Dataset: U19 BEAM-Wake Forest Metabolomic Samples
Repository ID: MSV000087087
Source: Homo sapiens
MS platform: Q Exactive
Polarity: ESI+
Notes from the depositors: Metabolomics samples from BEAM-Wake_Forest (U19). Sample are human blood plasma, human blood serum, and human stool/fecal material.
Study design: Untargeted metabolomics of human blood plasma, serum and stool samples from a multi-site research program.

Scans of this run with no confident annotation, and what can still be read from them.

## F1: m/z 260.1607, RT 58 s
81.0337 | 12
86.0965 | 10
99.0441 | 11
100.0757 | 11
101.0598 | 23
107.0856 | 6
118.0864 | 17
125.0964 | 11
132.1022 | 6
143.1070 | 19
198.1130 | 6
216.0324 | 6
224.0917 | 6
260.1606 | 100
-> Likely formula C11H21N3O4 ([M+H]+, ion C11H22N3O4+). (p = 0.75).
Assigned peaks: 81.0337: C5H5O+; 86.0965: C5H12N+; 99.0441: C5H7O2+; 100.0757: C5H10NO+; 101.0598: C5H9O2+; 107.0856: C8H11+; 118.0864: C5H12NO2+; 125.0964: C8H13O+; 132.1022: C6H14NO2+; 143.1070: C8H15O2+; 198.1130: C10H16NO3+ (loss of CH6N2O); 260.1606: precursor

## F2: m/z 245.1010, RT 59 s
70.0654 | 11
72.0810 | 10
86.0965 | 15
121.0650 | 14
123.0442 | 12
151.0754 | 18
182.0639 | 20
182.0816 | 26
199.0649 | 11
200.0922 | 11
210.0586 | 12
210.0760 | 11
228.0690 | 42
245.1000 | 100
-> Small ions: 123.0442 C7H7O2+, 121.0650 C8H9O+, 86.0965 C5H12N+, 72.0810 C4H10N+, 70.0654 C4H8N+. Possible markers: 86.0965 (leucine or isoleucine immonium), 70.0654 (proline immonium). Formula: undetermined. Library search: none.

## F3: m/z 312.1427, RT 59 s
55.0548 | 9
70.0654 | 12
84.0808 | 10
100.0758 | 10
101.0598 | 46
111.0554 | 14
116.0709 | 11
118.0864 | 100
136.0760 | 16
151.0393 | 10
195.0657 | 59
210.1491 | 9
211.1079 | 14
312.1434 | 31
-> Small ions: 136.0760 C8H10NO+, 118.0864 C5H12NO2+, 116.0709 C5H10NO2+, 111.0554 C5H7N2O+, 101.0598 C5H9O2+, 100.0758 C5H10NO+, 84.0808 C5H10N+, 70.0654 C4H8N+, 55.0548 C4H7+. Possible markers: 136.0760 (tyrosine immonium). Formula: undetermined. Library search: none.

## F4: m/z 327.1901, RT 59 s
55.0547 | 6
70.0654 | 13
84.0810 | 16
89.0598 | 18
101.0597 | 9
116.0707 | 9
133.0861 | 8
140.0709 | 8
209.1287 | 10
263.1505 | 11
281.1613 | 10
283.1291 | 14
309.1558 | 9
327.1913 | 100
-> Ion formula probably C16H27N2O5+. A better scan would help confirm this. (p = 0.70).
Structure candidates for C16H26N2O5 [M+H]+, most likely first: CC(C)(C)OC(=O)N1CCCC(C(=O)N2CCCC2C(=O)O)C1 0.27; something else 0.73
Assigned peaks: 55.0547: C4H7+; 70.0654: C4H8N+; 84.0810: C5H10N+; 89.0598: C4H9O2+; 101.0597: C5H9O2+; 116.0707: C5H10NO2+; 133.0861: C6H13O3+; 140.0709: C7H10NO2+; 209.1287: C11H17N2O2+; 283.1291: C13H19N2O5+ (loss of C3H8); 327.1913: precursor

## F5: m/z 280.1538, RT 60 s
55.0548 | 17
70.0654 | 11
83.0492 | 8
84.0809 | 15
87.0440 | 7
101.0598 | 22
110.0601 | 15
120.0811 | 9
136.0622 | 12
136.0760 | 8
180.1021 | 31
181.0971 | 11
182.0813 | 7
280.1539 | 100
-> Ion formula probably C15H22NO4+. A better scan would help confirm this. (p = 0.72).
Assigned peaks: 55.0548: C4H7+; 70.0654: C4H8N+; 83.0492: C5H7O+; 84.0809: C5H10N+; 87.0440: C4H7O2+; 101.0598: C5H9O2+; 110.0601: C6H8NO+; 120.0811: C8H10N+; 136.0760: C8H10NO+; 180.1021: C10H14NO2+; 182.0813: C9H12NO3+ (loss of C6H10O); 280.1539: precursor

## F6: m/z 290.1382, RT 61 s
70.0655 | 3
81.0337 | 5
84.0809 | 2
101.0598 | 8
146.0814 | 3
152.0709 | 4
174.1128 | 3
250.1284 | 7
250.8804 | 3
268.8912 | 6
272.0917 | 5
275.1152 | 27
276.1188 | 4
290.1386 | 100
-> Likely formula C16H19NO4 ([M+H]+, ion C16H20NO4+). A better scan would help confirm this. (p = 0.70).
Assigned peaks: 70.0655: C4H8N+; 81.0337: C5H5O+; 84.0809: C5H10N+; 101.0598: C5H9O2+; 146.0814: C6H12NO3+; 152.0709: C8H10NO2+; 174.1128: C8H16NO3+; 275.1152: C15H17NO4+•; 290.1386: precursor

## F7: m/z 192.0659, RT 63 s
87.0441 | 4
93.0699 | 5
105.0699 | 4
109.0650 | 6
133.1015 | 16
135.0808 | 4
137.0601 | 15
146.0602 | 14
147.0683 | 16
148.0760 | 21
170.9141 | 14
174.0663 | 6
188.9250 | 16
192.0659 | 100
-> Ion formula probably C10H10NO3+. Possibly formed in the source. (p = 0.78).
Assigned peaks: 87.0441: C4H7O2+; 93.0699: C7H9+ (loss of C3HNO3); 105.0699: C8H9+ (loss of C2HNO3); 109.0650: C7H9O+ (loss of C3HNO2); 137.0601: C8H9O2+ (loss of C2HNO); 146.0602: C9H8NO+ (loss of CH2O2); 147.0683: C9H9NO+•; 148.0760: C9H10NO+ (loss of CO2); 192.0659: precursor

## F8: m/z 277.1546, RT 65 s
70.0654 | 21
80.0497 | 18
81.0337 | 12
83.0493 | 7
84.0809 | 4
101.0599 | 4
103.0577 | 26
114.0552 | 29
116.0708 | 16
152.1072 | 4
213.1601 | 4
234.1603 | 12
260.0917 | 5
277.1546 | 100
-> Ion formula probably C15H21N2O3+. A better scan would help confirm this. (p = 0.79).
Assigned peaks: 70.0654: C4H8N+; 80.0497: C5H6N+; 81.0337: C5H5O+; 83.0493: C5H7O+; 84.0809: C5H10N+; 101.0599: C5H9O2+; 114.0552: C5H8NO2+; 116.0708: C5H10NO2+; 152.1072: C9H14NO+; 277.1546: precursor
